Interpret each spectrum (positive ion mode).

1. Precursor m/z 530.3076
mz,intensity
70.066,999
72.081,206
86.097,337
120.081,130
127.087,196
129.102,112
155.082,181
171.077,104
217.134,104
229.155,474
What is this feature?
Tentative formulas, best first: C25H44N3O9+ (90% of fragment height). Fragments with one fitting formula: 171.077 C7H11N2O3+, 155.082 C7H11N2O2+, 129.102 C6H13N2O+, 127.087 C6H11N2O+, 120.081 C8H10N+, 86.097 C5H12N+, 72.081 C4H10N+, 70.066 C4H8N+. Often a marker: 86.097 (leucine or isoleucine immonium), 70.066 (proline immonium); isomers are possible. Eluted at 40 s.

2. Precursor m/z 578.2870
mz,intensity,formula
56.050,999,C3H6N+
70.066,942,C4H8N+
86.097,213,C5H12N+
110.072,398,C5H8N3+
183.149,322,C10H19N2O+
211.144,226,C11H19N2O2+
223.156,201,C11H19N4O+
229.155,384,C11H21N2O3+
251.151,200,C12H19N4O2+
252.154,189,C13H22N3S+
Best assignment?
Tentative composition C24H44N5O9S+. This spectrum alone may not be enough to confirm it. Eluted at 40 s.

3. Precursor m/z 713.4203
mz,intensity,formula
70.066,999,C4H8N+
84.081,205,C5H10N+
115.087,280,C5H11N2O+
129.102,270,C6H13N2O+
148.061,102,
197.129,87,C10H17N2O2+
198.123,206,C9H16N3O2+
226.119,826,C10H16N3O3+
339.204,167,C16H27N4O4+
486.259,137,C23H38N2O9+•
Annotation?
C32H57N8O10+; most likely C32H56N8O10 as [M+H]+. No structure assigned. Class: Carboxylic acids and derivatives. Eluted at 153 s.

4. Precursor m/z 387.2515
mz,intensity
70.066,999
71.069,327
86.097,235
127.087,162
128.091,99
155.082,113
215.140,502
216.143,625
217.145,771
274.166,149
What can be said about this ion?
Fragments with one fitting formula: 155.082 C7H11N2O2+, 127.087 C6H11N2O+, 86.097 C5H12N+, 70.066 C4H8N+. Often a marker: 86.097 (leucine or isoleucine immonium), 70.066 (proline immonium); isomers are possible. Eluted at 200 s.

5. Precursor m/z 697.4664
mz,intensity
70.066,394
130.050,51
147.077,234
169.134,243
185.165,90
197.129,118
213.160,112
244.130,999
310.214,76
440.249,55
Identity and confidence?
Fragments with one fitting formula: 169.134 C9H17N2O+, 147.077 C5H11N2O3+, 130.050 C5H8NO3+, 70.066 C4H8N+. Often a marker: 70.066 (proline immonium); isomers are possible. Eluted at 256 s.

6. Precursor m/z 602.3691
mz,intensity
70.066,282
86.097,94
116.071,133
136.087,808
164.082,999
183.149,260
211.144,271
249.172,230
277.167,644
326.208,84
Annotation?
Fragments with one fitting formula: 136.087 C7H10N3+, 116.071 C5H10NO2+, 86.097 C5H12N+, 70.066 C4H8N+. Often a marker: 70.066 (proline immonium); isomers are possible. Eluted at 316 s.

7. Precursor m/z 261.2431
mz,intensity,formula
57.070,495,C4H9+
71.086,425,C5H11+
85.101,290,C6H13+
89.060,999,
107.071,614,C4H11O3+
Annotation?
Likely 2-(2-undecoxyethoxy)ethanol, CCCCCCCCCCCOCCOCCO or a close isomer (C15H32O3, [M+H]+). Eluted at 681 s.
Ranked candidates for C15H32O3 [M+H]+: 2-(2-undecoxyethoxy)ethanol, CCCCCCCCCCCOCCOCCO 0.74; none of these 0.26

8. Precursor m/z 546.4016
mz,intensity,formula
57.070,146,C4H9+
71.086,258,C5H11+
85.101,215,C6H13+
89.060,999,
121.065,337,C8H9O+
133.086,659,
165.091,193,C10H13O2+
177.113,105,
247.206,199,C17H27O+
291.232,215,C19H31O2+
What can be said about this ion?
Tentatively CCCCCCCCCc1ccc(OCCOCCOCCOCCOCCOCCOCCO)cc1 or a related isomer (C29H52O8, [M+NH4]+). Eluted at 684 s.
Ranked candidates for C29H52O8 [M+NH4]+: CCCCCCCCCc1ccc(OCCOCCOCCOCCOCCOCCOCCO)cc1 0.22; CCCCCCC(C)(C)c1ccc(OCCOCCOCCOCCOCCOCCOCCO)cc1 0.18; none of these 0.60

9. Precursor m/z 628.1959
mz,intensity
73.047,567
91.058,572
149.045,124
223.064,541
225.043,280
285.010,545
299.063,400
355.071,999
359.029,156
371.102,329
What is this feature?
Reads as siloxane background ion. Eluted at 737 s.

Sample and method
Species: Eubacterium ramulus
Instrument: Q Exactive
Preparation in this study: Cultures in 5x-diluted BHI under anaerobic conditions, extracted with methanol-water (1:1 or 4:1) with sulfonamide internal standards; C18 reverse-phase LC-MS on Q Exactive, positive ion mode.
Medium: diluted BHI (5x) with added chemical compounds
Extract: methanol-water (1:1)
Method: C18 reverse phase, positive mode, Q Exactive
Setting: anaerobic culture
Time: 48 h
Project: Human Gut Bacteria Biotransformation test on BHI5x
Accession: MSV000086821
